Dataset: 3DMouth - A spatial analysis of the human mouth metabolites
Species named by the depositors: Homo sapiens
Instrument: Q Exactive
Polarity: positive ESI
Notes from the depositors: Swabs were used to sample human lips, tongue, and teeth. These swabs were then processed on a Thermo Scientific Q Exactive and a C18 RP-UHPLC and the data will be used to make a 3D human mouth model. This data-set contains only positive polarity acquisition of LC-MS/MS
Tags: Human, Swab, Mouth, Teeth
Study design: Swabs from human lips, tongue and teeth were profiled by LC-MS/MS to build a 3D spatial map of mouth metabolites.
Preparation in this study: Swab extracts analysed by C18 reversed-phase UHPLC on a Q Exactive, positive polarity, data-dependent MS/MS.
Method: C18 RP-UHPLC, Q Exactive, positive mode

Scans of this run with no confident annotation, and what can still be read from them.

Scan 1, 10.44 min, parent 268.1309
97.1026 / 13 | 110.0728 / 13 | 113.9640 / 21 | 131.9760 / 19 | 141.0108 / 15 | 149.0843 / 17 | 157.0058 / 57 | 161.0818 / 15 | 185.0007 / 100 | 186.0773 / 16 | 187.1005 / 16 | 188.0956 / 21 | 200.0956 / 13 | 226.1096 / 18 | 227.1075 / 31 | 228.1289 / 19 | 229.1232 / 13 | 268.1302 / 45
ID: Likely calcium adduct ion: CaC9H23N3O2Na+.

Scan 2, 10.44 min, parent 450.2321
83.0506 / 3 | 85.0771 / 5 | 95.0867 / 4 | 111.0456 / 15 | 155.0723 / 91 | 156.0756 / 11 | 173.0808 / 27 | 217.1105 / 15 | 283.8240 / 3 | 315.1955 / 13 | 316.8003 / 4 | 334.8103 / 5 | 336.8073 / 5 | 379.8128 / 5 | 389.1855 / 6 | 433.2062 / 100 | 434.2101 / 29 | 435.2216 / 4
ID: Ion formula probably C20H36NO10+. This ion alone may not settle the call.

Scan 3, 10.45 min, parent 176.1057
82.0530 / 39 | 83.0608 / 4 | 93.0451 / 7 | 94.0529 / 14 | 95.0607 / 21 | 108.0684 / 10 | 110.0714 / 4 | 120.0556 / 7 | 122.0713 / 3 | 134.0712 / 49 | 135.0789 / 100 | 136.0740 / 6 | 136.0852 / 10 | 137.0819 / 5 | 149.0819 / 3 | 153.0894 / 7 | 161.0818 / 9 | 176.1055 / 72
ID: Fragments with one fitting formula: 161.0818 C7H13O4+, 120.0556 C6H6N3+.

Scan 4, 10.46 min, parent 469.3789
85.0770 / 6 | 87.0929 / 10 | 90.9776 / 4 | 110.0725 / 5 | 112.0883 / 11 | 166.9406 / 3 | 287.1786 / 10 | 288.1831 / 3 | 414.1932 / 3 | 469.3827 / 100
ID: Ion formula probably C26H55NaO3P+. This scan alone may not settle the call.

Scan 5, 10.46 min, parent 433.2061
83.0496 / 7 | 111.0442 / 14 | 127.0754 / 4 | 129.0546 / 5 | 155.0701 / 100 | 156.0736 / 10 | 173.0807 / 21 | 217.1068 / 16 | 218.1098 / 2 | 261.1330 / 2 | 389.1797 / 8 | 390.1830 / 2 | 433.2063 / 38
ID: [2M+H]+ of C10H16O5; best candidate, uncertain: Lactone G (AA-DEG), O=C1CCCCC(=O)OCCOCCO1. This ion alone may not settle the call.
Peaks:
- 83.0496 C5H7O+
- 111.0442 C6H7O2+
- 127.0754 C7H11O2+
- 129.0546 C6H9O3+
- 155.0701 C8H11O3+
- 173.0807 C8H13O4+
- 433.2063 C20H33O10+ (precursor)

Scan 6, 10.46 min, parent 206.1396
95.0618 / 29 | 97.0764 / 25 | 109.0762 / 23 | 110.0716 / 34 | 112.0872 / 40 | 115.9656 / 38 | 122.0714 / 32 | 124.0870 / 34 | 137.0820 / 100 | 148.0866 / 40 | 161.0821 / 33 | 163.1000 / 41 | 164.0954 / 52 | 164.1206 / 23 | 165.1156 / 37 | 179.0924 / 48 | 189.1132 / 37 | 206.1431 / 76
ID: Neutral losses: NH3 to 189.1132, C2H7N to 161.0821. Fragments with one fitting formula: 124.0870 C6H10N3+, 122.0714 C6H8N3+, 112.0872 C5H10N3+, 110.0716 C5H8N3+, 109.0762 C6H9N2+, 97.0764 C5H9N2+. Commonly read as 110.0716 (histidine immonium), though other structures fit.

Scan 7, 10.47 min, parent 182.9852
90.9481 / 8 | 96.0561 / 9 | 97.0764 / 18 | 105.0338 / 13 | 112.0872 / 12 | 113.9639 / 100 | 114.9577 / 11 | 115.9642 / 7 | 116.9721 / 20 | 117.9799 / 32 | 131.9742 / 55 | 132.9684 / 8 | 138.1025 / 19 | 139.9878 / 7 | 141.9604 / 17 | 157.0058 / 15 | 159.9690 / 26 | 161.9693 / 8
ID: Likely inorganic or metal-containing ion.

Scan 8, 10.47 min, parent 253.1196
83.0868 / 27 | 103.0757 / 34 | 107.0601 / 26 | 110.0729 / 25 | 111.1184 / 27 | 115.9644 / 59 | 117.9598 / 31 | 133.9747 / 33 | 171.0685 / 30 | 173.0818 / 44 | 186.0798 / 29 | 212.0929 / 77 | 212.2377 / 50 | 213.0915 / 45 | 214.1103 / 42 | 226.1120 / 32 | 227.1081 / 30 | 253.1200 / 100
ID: Likely calcium adduct ion: CaC9H22N2O2Na+.

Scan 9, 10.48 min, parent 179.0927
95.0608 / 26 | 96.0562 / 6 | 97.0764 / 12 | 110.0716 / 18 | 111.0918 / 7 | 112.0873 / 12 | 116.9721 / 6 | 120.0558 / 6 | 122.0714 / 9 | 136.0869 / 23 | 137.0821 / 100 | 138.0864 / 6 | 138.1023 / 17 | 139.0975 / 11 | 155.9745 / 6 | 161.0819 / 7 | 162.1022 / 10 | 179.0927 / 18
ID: C8H11N4O+; most likely C8H10N4O as [M+H]+. No structure assigned.
Peaks:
- 95.0608 C5H7N2+
- 96.0562 C4H6N3+
- 97.0764 C5H9N2+
- 110.0716 C5H8N3+
- 111.0918 C6H11N2+
- 112.0873 C5H10N3+
- 120.0558 C6H6N3+
- 122.0714 C6H8N3+
- 136.0869 C7H10N3+
- 137.0821 C6H9N4+
- 179.0927 C8H11N4O+ (precursor)

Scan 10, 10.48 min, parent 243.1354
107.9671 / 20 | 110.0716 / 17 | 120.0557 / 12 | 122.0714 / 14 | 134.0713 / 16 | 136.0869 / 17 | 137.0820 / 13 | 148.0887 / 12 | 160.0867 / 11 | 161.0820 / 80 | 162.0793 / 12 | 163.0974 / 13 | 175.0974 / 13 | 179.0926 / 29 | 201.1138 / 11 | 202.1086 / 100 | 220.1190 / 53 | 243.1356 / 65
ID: Ion formula C12H15N6+; adduct and structure open. This ion alone may not settle the call.

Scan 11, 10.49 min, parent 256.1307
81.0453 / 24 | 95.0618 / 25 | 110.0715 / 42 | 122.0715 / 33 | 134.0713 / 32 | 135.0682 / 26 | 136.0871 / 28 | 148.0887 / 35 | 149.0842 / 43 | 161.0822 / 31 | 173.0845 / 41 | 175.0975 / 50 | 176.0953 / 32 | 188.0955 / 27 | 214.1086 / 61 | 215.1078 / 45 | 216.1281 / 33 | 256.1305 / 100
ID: Fragments with one fitting formula: 136.0871 C7H10N3+, 134.0713 C7H8N3+, 122.0715 C6H8N3+, 110.0715 C5H8N3+, 81.0453 C4H5N2+. Commonly read as 110.0715 (histidine immonium), though other structures fit.

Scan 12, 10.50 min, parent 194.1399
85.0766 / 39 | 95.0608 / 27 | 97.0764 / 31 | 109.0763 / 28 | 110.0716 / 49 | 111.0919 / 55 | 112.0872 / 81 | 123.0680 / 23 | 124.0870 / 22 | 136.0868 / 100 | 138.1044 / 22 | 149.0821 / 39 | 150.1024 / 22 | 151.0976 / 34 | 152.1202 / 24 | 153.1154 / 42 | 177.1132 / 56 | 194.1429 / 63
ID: Neutral losses: C2H7N to 149.0821. Fragments with one fitting formula: 151.0976 C6H15O4+, 124.0870 C6H10N3+, 112.0872 C5H10N3+, 111.0919 C6H11N2+, 110.0716 C5H8N3+, 109.0763 C6H9N2+, 97.0764 C5H9N2+, 95.0608 C5H7N2+, 85.0766 C4H9N2+. Commonly read as 110.0716 (histidine immonium), though other structures fit.

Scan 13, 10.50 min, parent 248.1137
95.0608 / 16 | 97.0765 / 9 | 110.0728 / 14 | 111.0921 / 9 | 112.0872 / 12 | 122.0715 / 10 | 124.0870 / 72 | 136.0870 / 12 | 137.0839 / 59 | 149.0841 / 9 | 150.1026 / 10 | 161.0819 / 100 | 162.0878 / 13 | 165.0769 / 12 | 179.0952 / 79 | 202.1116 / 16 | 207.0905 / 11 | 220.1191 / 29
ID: Ion formula probably C11H14N5O2+.
Peaks:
- 95.0608 C5H7N2+
- 97.0765 C5H9N2+
- 111.0921 C6H11N2+
- 112.0872 C5H10N3+
- 122.0715 C6H8N3+
- 124.0870 C6H10N3+
- 136.0870 C7H10N3+
- 137.0839 C8H11NO+•
- 150.1026 C8H12N3+
- 165.0769 C7H9N4O+

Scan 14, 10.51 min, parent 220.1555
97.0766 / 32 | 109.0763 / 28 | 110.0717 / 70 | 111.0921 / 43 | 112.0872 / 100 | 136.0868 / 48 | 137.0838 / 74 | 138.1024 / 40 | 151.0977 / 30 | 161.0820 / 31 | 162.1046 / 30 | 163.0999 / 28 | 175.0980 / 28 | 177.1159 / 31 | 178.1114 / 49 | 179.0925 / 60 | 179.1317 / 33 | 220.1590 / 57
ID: Neutral losses: C2H7N to 175.0980, C3H9N to 161.0820. Fragments with one fitting formula: 161.0820 C7H13O4+, 112.0872 C5H10N3+, 111.0921 C6H11N2+, 110.0717 C5H8N3+, 109.0763 C6H9N2+, 97.0766 C5H9N2+. Commonly read as 110.0717 (histidine immonium), though other structures fit.

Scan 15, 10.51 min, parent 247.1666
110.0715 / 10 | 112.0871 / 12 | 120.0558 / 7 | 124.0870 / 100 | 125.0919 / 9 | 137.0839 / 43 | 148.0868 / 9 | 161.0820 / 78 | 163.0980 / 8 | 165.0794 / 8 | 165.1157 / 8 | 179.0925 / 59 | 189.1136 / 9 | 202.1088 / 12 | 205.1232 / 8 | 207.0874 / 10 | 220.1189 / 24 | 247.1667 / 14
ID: Ion formula probably C12H19N6+. This spectrum alone may not be enough to confirm it.
Peaks:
- 110.0715 C5H8N3+
- 112.0871 C5H10N3+
- 120.0558 C6H6N3+
- 124.0870 C6H10N3+
- 148.0868 C8H10N3+
- 161.0820 C8H9N4+
- 163.0980 C8H11N4+
- 189.1136 C10H13N4+
- 202.1088 C10H12N5+
- 247.1667 C12H19N6+ (precursor)

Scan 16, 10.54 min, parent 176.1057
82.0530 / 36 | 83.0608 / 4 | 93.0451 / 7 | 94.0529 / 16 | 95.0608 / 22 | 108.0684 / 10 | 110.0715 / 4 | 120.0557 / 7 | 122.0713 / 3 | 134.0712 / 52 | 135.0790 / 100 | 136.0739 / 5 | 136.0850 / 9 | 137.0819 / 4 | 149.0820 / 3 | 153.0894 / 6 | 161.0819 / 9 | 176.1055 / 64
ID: Fragments with one fitting formula: 161.0819 C7H13O4+, 120.0557 C6H6N3+.

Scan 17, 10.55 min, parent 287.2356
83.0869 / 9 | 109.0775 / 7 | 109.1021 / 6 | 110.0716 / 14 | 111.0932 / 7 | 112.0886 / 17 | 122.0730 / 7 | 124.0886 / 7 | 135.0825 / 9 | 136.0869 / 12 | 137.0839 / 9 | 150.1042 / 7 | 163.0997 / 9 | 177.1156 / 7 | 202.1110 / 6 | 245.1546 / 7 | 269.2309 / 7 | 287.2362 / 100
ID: Fragments with one fitting formula: 109.1021 C8H13+.

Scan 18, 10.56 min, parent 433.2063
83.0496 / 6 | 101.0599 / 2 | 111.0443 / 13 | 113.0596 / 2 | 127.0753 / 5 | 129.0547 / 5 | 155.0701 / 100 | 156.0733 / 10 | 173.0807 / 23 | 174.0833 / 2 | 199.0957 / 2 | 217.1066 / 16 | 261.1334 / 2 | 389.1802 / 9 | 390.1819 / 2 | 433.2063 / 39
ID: [2M+H]+ of C10H16O5; best candidate, uncertain: Lactone G (AA-DEG), O=C1CCCCC(=O)OCCOCCO1. This ion alone may not settle the call.
Peaks:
- 83.0496 C5H7O+
- 111.0443 C6H7O2+
- 127.0753 C7H11O2+
- 129.0547 C6H9O3+
- 155.0701 C8H11O3+
- 173.0807 C8H13O4+
- 433.2063 C20H33O10+ (precursor)

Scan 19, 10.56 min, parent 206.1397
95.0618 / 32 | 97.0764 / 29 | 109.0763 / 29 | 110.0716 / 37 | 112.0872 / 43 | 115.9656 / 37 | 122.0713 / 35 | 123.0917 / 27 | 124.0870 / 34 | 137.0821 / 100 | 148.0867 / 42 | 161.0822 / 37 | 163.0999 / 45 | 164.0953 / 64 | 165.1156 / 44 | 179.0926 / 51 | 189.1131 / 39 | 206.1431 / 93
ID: Neutral losses: NH3 to 189.1131, C2H7N to 161.0822. Fragments with one fitting formula: 124.0870 C6H10N3+, 123.0917 C7H11N2+, 122.0713 C6H8N3+, 112.0872 C5H10N3+, 110.0716 C5H8N3+, 109.0763 C6H9N2+, 97.0764 C5H9N2+. Commonly read as 110.0716 (histidine immonium), though other structures fit.

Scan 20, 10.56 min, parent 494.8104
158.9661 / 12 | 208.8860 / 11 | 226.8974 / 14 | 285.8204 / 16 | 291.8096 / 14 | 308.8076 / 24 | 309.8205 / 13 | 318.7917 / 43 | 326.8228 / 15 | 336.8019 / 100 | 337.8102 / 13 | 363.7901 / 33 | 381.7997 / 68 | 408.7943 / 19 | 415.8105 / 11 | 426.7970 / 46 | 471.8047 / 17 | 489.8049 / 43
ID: Likely inorganic or metal-containing ion.

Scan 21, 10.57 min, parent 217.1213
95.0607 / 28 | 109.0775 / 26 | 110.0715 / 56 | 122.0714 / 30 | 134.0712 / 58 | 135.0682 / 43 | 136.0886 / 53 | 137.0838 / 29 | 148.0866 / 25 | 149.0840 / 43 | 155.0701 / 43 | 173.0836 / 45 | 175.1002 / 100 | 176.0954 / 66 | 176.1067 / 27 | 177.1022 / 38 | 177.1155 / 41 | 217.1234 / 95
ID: Fragments with one fitting formula: 122.0714 C6H8N3+, 110.0715 C5H8N3+, 95.0607 C5H7N2+. Commonly read as 110.0715 (histidine immonium), though other structures fit.

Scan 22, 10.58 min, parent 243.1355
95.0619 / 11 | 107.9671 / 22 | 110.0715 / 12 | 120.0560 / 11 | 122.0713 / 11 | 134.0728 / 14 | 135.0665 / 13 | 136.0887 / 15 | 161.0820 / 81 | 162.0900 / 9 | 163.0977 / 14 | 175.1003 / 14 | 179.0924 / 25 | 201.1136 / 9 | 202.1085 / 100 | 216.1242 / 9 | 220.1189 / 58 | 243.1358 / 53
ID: Ion formula C12H15N6+; adduct and structure open. This ion alone may not settle the call.

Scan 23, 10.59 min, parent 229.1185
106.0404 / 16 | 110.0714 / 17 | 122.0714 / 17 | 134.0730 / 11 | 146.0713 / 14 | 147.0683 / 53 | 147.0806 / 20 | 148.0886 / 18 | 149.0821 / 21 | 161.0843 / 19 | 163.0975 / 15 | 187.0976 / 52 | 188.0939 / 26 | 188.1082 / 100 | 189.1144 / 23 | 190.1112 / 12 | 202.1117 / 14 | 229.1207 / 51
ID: Ion formula probably C11H13N6+. This spectrum alone may not be enough to confirm it.

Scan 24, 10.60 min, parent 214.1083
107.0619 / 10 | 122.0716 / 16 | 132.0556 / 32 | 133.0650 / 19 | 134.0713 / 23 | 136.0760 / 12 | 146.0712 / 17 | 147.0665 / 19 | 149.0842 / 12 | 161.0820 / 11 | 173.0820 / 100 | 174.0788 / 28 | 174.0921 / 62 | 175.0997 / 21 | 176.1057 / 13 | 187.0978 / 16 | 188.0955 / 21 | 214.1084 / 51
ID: Ion formula C11H12N5+; adduct and structure open. This scan alone may not settle the call.
Peaks:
- 122.0716 C6H8N3+
- 132.0556 C7H6N3+
- 133.0650 C7H7N3+•
- 134.0713 C7H8N3+
- 146.0712 C8H8N3+
- 147.0665 C7H7N4+
- 161.0820 C8H9N4+
- 173.0820 C9H9N4+
- 174.0788 C8H8N5+
- 187.0978 C10H11N4+
- 214.1084 C11H12N5+ (precursor)

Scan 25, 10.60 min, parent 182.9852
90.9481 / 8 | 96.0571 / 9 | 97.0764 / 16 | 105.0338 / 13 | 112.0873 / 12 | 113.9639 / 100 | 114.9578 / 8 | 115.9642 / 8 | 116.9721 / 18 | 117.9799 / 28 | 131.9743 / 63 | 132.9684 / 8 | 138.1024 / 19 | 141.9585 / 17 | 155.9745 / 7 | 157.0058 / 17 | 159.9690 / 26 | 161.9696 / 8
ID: Likely inorganic or metal-containing ion.
